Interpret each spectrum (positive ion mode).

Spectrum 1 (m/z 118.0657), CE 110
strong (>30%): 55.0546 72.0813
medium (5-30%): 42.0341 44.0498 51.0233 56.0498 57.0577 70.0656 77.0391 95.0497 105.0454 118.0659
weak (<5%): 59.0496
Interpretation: Ion formula probably C8H8N+. Possibly formed in the source. Much of the strong signal is not assigned to this ion.

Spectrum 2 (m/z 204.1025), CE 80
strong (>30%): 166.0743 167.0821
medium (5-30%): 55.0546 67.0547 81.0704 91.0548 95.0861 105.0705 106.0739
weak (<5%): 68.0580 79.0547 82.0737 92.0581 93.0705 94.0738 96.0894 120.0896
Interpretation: Ion formula probably C12H14NO2+. A better scan would help confirm this. Much of the strong signal is not assigned to this ion.

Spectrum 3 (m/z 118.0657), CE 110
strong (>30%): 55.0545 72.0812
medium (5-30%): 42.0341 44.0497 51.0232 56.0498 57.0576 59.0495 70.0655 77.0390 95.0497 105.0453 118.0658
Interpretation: Ion formula probably C8H8N+. Possibly formed in the source. Much of the strong signal is not assigned to this ion.

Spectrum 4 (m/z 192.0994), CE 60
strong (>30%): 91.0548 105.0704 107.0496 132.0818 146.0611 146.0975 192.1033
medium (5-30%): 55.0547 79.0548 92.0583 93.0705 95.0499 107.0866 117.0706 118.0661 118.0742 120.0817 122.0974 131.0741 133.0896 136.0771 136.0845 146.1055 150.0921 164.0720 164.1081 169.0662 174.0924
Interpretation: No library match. No confident formula. Small ions: 150.0921 C9H12NO+, 122.0974 C8H12N+, 117.0706 C9H9+, 107.0866 C8H11+, 95.0499 C6H7O+, 93.0705 C7H9+, 79.0548 C6H7+, 55.0547 C4H7+.

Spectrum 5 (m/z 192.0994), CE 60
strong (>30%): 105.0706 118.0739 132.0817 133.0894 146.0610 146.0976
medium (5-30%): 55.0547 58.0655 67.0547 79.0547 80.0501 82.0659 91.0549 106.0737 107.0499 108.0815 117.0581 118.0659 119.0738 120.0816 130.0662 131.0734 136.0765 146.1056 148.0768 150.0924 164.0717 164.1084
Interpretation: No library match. No confident formula. Small ions: 136.0765 C8H10NO+, 120.0816 C8H10N+, 118.0659 C8H8N+, 108.0815 C7H10N+, 82.0659 C5H8N+, 80.0501 C5H6N+, 79.0547 C6H7+, 67.0547 C5H7+, 58.0655 C3H8N+, 55.0547 C4H7+. Commonly read as 120.0816 (phenylalanine immonium), though other structures fit.

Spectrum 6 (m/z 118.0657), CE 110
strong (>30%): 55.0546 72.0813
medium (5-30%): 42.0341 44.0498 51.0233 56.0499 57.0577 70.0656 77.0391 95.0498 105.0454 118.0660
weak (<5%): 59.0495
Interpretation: Ion formula probably C8H8N+. Possibly formed in the source. Much of the strong signal is not assigned to this ion.

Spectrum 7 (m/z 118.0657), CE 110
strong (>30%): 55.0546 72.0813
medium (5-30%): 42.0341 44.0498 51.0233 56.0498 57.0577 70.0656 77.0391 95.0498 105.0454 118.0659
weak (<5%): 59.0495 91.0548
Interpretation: Ion formula probably C8H8N+. The call may need more than this one scan. Much of the strong signal is not assigned to this ion.

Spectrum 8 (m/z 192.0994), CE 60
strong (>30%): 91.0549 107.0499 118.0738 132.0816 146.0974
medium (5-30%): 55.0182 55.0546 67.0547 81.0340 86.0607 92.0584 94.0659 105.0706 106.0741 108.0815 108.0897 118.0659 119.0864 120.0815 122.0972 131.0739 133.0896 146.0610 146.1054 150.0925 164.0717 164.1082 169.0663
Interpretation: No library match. No confident formula. Small ions: 122.0972 C8H12N+, 120.0815 C8H10N+, 119.0864 C9H11+, 118.0659 C8H8N+, 108.0815 C7H10N+, 94.0659 C6H8N+, 86.0607 C4H8NO+, 81.0340 C5H5O+, 67.0547 C5H7+, 55.0546 C4H7+, 55.0182 C3H3O+.

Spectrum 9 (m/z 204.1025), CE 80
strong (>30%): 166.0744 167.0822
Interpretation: Ion formula probably C12H14NO2+. A better scan would help confirm this. Much of the strong signal is not assigned to this ion.

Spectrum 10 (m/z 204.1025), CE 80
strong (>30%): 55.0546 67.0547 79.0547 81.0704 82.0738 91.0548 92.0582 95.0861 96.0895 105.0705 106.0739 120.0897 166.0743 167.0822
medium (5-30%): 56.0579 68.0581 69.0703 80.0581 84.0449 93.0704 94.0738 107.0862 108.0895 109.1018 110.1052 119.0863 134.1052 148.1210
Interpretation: Composition C12H14NO2+; not identified further. A better scan would help confirm this. Much of the strong signal is not assigned to this ion.

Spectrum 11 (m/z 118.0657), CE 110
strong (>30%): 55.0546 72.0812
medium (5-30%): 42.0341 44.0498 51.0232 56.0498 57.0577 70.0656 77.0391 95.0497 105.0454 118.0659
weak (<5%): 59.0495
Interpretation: Ion formula probably C8H8N+. Possibly formed in the source. Much of the strong signal is not assigned to this ion.

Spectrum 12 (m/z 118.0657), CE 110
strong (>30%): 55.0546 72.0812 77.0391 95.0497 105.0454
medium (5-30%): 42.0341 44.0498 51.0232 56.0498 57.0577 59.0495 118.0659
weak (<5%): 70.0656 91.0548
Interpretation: Ion formula probably C8H8N+. The call may need more than this one scan. Much of the strong signal is not assigned to this ion.

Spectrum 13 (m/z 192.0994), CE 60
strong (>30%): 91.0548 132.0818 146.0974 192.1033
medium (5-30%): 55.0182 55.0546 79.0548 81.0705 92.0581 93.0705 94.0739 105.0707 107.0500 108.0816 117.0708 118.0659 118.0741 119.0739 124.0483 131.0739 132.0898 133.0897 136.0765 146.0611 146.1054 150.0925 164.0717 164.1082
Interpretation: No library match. No confident formula. Small ions: 136.0765 C8H10NO+, 118.0659 C8H8N+, 117.0708 C9H9+, 108.0816 C7H10N+, 93.0705 C7H9+, 81.0705 C6H9+, 79.0548 C6H7+, 55.0546 C4H7+, 55.0182 C3H3O+.

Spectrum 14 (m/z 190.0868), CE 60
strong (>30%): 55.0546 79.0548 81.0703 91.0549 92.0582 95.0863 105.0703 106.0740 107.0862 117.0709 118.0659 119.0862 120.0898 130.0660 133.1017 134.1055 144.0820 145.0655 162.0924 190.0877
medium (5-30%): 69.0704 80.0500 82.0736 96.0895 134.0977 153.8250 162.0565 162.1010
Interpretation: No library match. Tentative formulas, best first: C11H12NO2+ (score 0.79, explains 74%). If C11H12NO2+: assigned ions: 162.0924 C10H12NO+, 162.0565 C9H8NO2+, 145.0655 C10H9O+, 144.0820 C10H10N+, 134.0977 C9H12N+, 130.0660 C9H8N+, 119.0862 C9H11+, 118.0659 C8H8N+, 117.0709 C9H9+, 107.0862 C8H11+, 105.0703 C8H9+, 91.0549 C7H7+, 81.0703 C6H9+, 80.0500 C5H6N+, 79.0548 C6H7+, 69.0704 C5H9+, 55.0546 C4H7+. Losses from the precursor: CO to 162.0924, CH3NO to 145.0655, CH2O2 to 144.0820, C2H4O2 to 130.0660.

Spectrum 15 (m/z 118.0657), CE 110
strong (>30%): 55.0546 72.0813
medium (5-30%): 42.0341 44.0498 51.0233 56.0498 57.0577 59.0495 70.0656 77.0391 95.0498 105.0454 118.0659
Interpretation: Ion formula probably C8H8N+. Possibly formed in the source. Much of the strong signal is not assigned to this ion.

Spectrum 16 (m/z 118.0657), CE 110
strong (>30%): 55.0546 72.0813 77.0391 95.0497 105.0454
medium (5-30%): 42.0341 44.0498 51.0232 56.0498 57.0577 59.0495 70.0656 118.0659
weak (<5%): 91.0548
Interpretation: Ion formula probably C8H8N+. The call may need more than this one scan. Much of the strong signal is not assigned to this ion.

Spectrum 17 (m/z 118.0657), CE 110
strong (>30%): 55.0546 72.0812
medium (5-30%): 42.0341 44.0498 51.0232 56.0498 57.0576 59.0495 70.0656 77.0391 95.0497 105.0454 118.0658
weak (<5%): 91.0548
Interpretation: Ion formula probably C8H8N+. The call may need more than this one scan. Much of the strong signal is not assigned to this ion.

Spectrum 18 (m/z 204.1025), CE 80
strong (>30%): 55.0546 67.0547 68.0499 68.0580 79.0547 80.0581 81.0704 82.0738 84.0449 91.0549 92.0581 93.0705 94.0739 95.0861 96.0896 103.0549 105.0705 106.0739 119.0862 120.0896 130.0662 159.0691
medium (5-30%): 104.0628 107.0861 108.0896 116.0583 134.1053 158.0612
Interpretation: Composition C12H14NO2+; not identified further. A better scan would help confirm this.
Peak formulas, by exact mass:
  55.0546 C4H7+
  67.0547 C5H7+
  68.0499 C4H6N+
  79.0547 C6H7+
  81.0704 C6H9+
  84.0449 C4H6NO+
  91.0549 C7H7+
  93.0705 C7H9+
  95.0861 C7H11+
  103.0549 C8H7+
  104.0628 C8H8+•
  105.0705 C8H9+ loss of C4H5NO2
  107.0861 C8H11+ loss of C4H3NO2
  119.0862 C9H11+ loss of C3H3NO2
  130.0662 C9H8N+ loss of C3H6O2
  158.0612 C10H8NO+ loss of C2H6O
  159.0691 C10H9NO+•

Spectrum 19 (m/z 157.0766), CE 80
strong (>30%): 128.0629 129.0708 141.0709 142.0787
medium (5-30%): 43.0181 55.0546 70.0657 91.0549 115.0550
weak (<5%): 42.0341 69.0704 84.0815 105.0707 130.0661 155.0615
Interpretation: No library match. No confident formula. Small ions: 129.0708 C10H9+, 115.0550 C9H7+, 55.0546 C4H7+.

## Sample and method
Mass spectrometer: Thermo Orbitrap Exploris 480
Sample: extract: 50% methanol, C18 solid phase extraction; material: feces; clinical group: healthy control; condition: Control; sample source: Fecal sample
Study: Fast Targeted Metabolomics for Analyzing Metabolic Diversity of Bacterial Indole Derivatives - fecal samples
